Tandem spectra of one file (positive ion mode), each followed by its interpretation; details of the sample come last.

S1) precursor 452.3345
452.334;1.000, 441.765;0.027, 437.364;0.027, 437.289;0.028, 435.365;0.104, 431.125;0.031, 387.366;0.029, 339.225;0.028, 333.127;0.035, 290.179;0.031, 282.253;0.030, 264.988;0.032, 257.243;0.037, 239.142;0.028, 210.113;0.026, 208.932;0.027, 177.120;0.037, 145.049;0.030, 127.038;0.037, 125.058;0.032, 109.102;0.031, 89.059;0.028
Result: The ion is C24H47NNaO5+. Another ion of the same compound would help confirm this. Retention time: 7.5 min.

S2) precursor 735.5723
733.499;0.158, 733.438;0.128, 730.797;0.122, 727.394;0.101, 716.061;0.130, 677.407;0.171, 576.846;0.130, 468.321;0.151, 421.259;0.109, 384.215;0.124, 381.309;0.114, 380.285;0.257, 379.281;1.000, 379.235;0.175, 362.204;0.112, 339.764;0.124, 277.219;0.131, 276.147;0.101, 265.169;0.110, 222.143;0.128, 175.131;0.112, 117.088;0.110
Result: Ion formula probably C42H80NaO8+. Another ion of the same compound would help confirm this. Retention time: 7.5 min.

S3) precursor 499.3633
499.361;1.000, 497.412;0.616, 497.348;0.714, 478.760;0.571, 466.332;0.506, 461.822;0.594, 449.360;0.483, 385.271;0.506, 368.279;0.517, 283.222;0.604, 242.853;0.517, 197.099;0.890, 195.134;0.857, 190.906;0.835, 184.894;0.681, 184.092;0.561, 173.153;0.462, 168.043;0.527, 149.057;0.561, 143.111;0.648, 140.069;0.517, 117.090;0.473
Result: Ion formula probably C26H52NaO7+. Another ion of the same compound would help confirm this. Much of the strong signal is not assigned to this ion. Retention time: 7.9 min.

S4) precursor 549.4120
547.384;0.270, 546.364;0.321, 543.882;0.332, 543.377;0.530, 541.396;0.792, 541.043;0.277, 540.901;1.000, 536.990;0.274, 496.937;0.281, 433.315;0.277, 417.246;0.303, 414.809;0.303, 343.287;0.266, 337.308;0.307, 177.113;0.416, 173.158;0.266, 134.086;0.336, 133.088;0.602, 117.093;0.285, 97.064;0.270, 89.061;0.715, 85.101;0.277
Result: Fragments with one fitting formula: 85.101 C6H13+. Retention time: 8.6 min.

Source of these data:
Species: Homo sapiens
Acquired on: maXis
Time: week 5.5
Method: C18 positive ESI, maXis Q-TOF
Clinical group: healthy
Material: skin swab, Face
Treatment: common beauty products applied
Dataset: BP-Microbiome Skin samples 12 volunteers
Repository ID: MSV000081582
